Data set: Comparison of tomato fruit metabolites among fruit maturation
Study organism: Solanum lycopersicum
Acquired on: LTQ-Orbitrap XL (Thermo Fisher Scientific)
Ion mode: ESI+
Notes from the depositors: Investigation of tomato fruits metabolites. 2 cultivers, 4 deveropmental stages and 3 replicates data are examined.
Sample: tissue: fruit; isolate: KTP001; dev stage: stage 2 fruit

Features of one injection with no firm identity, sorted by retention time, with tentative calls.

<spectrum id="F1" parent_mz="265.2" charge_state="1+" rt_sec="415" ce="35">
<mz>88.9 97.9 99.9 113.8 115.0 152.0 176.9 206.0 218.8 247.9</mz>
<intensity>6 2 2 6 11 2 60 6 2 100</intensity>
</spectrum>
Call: Best ion formula, uncertain: C14H21N2O3+. The call may need more than this one scan.

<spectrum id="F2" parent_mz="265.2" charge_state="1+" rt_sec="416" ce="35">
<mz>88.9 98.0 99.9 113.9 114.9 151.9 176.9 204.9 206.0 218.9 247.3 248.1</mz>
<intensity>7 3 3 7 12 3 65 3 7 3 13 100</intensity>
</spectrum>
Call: Best ion formula, uncertain: C14H21N2O3+. The call may need more than this one scan.

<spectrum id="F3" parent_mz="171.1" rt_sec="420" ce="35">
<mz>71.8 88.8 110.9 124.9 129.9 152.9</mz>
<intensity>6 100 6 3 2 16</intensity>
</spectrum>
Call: Best ion formula, uncertain: C9H19N2O+. The call may need more than this one scan.

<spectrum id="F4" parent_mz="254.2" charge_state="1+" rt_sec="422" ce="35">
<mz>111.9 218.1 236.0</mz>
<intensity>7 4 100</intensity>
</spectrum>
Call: Best ion formula, uncertain: C13H24N3O2+. The call may need more than this one scan.

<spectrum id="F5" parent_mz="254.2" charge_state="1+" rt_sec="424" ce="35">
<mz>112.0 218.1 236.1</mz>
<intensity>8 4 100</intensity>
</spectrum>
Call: Best ion formula, uncertain: C13H24N3O2+. The call may need more than this one scan.

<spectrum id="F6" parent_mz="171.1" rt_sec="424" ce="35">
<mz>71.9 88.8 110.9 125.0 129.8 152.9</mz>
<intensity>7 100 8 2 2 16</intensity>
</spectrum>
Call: Best ion formula, uncertain: C9H19N2O+. The call may need more than this one scan.

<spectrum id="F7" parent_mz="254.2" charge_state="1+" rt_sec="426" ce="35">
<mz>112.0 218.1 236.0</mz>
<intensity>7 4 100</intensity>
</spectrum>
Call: Best ion formula, uncertain: C13H24N3O2+. The call may need more than this one scan.

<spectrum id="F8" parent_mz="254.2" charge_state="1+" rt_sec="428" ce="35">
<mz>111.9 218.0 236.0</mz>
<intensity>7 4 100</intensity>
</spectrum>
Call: Best ion formula, uncertain: C13H24N3O2+. The call may need more than this one scan.

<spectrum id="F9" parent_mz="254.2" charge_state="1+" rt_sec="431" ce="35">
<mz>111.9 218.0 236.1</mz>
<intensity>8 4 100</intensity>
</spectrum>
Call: Best ion formula, uncertain: C13H24N3O2+. The call may need more than this one scan.

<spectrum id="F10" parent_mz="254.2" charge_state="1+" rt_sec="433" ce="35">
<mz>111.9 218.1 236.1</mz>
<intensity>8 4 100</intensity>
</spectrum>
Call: Best ion formula, uncertain: C13H24N3O2+. The call may need more than this one scan.

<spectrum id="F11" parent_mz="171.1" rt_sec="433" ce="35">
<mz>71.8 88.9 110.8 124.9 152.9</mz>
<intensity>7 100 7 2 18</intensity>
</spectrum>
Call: Best ion formula, uncertain: C9H19N2O+. The call may need more than this one scan.

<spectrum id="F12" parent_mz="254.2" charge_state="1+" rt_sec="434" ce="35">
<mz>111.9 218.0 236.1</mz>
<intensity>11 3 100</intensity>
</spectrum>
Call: Best ion formula, uncertain: C13H24N3O2+. The call may need more than this one scan.

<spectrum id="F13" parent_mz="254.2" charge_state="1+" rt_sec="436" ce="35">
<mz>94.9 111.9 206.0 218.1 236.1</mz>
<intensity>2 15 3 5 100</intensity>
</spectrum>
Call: Best ion formula, uncertain: C13H24N3O2+. The call may need more than this one scan.

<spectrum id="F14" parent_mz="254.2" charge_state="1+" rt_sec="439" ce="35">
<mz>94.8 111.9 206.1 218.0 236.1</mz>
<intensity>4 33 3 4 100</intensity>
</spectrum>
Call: Best ion formula, uncertain: C13H24N3O2+. The call may need more than this one scan.

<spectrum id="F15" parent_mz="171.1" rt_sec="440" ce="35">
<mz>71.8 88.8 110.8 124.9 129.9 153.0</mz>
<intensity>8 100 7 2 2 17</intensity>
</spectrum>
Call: Best ion formula, uncertain: C9H19N2O+. The call may need more than this one scan.

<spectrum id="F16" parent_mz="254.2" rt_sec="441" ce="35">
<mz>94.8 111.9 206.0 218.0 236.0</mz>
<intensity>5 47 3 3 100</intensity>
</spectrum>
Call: Best ion formula, uncertain: C13H24N3O2+. The call may need more than this one scan.

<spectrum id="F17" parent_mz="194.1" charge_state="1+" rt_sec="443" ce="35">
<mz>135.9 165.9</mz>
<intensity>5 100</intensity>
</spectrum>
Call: Best ion formula, uncertain: C10H12NO3+. The call may need more than this one scan.

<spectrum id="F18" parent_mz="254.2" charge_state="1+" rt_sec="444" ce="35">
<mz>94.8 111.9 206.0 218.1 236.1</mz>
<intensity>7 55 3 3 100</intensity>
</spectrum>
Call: Best ion formula, uncertain: C13H24N3O2+. The call may need more than this one scan.

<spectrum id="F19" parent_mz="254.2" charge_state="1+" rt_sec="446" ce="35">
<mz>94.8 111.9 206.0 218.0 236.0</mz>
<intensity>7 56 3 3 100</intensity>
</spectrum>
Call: Best ion formula, uncertain: C13H24N3O2+. The call may need more than this one scan.

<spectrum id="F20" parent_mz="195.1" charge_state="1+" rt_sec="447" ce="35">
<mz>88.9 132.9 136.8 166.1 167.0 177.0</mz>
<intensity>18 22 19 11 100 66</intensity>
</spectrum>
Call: Best ion formula, uncertain: C8H11N4O2+. The call may need more than this one scan.

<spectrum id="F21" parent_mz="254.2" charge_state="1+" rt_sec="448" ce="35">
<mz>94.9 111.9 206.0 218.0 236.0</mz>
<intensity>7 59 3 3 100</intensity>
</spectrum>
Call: Best ion formula, uncertain: C13H24N3O2+. The call may need more than this one scan.

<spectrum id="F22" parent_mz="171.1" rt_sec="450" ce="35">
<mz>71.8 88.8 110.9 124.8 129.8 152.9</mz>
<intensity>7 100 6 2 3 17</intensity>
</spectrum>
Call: Best ion formula, uncertain: C9H19N2O+. The call may need more than this one scan.
